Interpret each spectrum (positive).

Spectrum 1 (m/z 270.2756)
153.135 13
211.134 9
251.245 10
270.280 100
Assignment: Ion formula probably C17H36NO+. A better scan would help confirm this. Eluted at 7.4 min.

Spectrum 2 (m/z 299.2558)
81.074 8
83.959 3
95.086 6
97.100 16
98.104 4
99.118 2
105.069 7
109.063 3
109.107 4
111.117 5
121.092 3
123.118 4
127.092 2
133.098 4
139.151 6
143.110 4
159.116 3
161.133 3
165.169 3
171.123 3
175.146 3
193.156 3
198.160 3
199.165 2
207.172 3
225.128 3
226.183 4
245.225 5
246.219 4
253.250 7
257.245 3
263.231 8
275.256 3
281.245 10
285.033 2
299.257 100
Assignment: Ion formula probably C18H35O3+. Eluted at 6.6 min.

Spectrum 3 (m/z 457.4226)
95.088 8
103.063 12
111.082 15 C7H11O+
118.092 10
127.151 10
196.973 10
211.120 8
211.203 100 C14H27O+
229.211 58
230.203 11
231.072 5
247.189 8 C13H27O4+
247.228 26 C14H31O3+
249.238 9
257.253 7
260.033 9
262.901 12
270.247 11
283.143 8
305.158 8
319.203 4
422.126 12
426.192 5
442.109 8
455.308 6
455.406 8
Assignment: Ion formula probably C28H57O4+. A better scan would help confirm this. Estimated probability 0.74. Eluted at 7.0 min.

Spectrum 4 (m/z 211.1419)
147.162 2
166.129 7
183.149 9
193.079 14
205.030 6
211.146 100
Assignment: The ion is C11H19N2O2+. A better scan would help confirm this. Eluted at 6.4 min.

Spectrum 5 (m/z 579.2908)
196.863 6
198.867 7
221.099 6 C9H17O6+
244.868 5
279.081 8
301.078 18
301.140 100
302.141 27
304.179 12
365.857 3
375.995 3
383.182 7
448.158 7
499.172 8
561.468 6
577.292 15
Assignment: [2M+Na]+ of C16H22O4; a weak lead is Dibutyl phthalate, CCCCOC(=O)c1ccccc1C(=O)OCCCC or something close to it. Class: Benzene and substituted derivatives. This ion alone may not settle the call. Estimated probability 0.59. Eluted at 6.3 min.

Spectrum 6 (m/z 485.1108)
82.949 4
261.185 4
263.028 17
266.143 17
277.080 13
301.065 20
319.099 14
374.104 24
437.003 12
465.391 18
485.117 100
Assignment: Ion formula probably C23H21F3N2NaO3S+. This ion alone may not settle the call. Estimated probability 0.85. Eluted at 7.1 min.

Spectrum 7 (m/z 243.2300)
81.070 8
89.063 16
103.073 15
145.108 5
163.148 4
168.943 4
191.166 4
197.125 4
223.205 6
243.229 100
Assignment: C15H31O2+; most likely C15H30O2 as [M+H]+. No structure assigned. Eluted at 7.3 min.

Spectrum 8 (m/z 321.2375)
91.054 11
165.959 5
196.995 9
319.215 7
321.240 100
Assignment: The ion is C18H34NaO3+. This ion alone may not settle the call. Eluted at 6.5 min.

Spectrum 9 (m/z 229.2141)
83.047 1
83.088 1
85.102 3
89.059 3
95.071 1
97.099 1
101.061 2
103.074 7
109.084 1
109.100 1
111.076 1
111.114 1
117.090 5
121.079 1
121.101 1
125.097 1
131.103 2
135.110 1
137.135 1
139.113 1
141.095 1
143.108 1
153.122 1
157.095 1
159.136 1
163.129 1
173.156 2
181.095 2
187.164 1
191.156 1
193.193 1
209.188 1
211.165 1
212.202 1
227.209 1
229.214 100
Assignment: Ion formula probably C14H29O2+. Eluted at 7.0 min.

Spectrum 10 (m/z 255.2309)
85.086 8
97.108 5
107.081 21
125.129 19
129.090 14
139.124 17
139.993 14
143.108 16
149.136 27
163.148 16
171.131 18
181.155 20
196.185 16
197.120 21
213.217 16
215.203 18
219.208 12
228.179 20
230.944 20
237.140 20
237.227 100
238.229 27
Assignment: Ion formula probably C16H31O2+. A better scan would help confirm this. Some main peaks are unassigned, so the spectrum may be mixed. Eluted at 6.7 min.

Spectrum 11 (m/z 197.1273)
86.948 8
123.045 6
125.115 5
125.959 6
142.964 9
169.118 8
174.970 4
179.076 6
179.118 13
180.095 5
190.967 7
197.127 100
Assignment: Ion formula probably C10H17N2O2+. A better scan would help confirm this. Eluted at 6.8 min.

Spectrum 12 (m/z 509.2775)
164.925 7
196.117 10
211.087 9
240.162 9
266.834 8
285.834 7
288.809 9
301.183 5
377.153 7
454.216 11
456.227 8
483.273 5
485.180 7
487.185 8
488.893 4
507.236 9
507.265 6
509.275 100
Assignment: Ion formula probably C29H43NaO4P+. This ion alone may not settle the call. Eluted at 6.9 min.

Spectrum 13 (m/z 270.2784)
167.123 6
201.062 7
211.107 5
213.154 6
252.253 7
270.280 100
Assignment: Ion formula probably C17H36NO+. A better scan would help confirm this. Eluted at 7.5 min.

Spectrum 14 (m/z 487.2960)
133.097 3
263.042 23
264.018 3
264.052 12
265.856 1
278.076 7
290.020 4
292.964 4
294.113 3
318.732 2
318.774 7
319.111 22 C17H20O4P+
320.111 9
322.073 1
375.085 5
375.116 8
375.168 67 C21H28O4P+
376.106 4
376.179 16
377.462 2
378.140 4
385.378 2
393.182 3
416.215 3
429.036 3
429.750 2
431.231 59 C25H36O4P+ loss of C4H8
432.142 3
432.165 4
432.234 20
433.226 6
433.797 2
487.296 100 C29H44O4P+ (precursor)
Assignment: Ion formula probably C29H44O4P+. A better scan would help confirm this. Estimated probability 0.81. Eluted at 6.9 min.
Possible structures for C29H43O4P [M+H]+ (probability): CC(C)(C)c1cc2c(c(C(C)(C)C)c1)OP(=O)(O)Oc1c(cc(C(C)(C)C)cc1C(C)(C)C)C2 0.28; something else 0.72

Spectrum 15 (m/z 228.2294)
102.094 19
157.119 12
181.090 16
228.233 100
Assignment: Ion formula probably C14H30NO+. A better scan would help confirm this. Eluted at 6.4 min.

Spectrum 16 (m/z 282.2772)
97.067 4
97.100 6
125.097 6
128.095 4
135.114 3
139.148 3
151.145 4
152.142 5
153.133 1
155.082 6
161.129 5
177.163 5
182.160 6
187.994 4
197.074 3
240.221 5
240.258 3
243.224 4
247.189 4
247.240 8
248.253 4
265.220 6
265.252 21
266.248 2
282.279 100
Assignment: C18H36NO+; most likely C18H35NO as [M+H]+. No structure assigned. Eluted at 7.3 min.

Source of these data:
Species: Staphylococcus saprophyticus
Mass spectrometer: maXis
Study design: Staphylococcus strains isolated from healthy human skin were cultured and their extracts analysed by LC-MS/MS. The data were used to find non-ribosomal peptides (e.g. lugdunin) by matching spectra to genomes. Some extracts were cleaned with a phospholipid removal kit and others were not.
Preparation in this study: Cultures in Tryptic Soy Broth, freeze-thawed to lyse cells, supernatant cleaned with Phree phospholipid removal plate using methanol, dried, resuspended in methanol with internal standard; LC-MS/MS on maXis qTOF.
Extract: methanol
Material: bacterial culture supernatant extract
Medium: Tryptic Soy Broth
Setting: healthy human skin isolate
Study: Staphylococcus healthy skin isolates
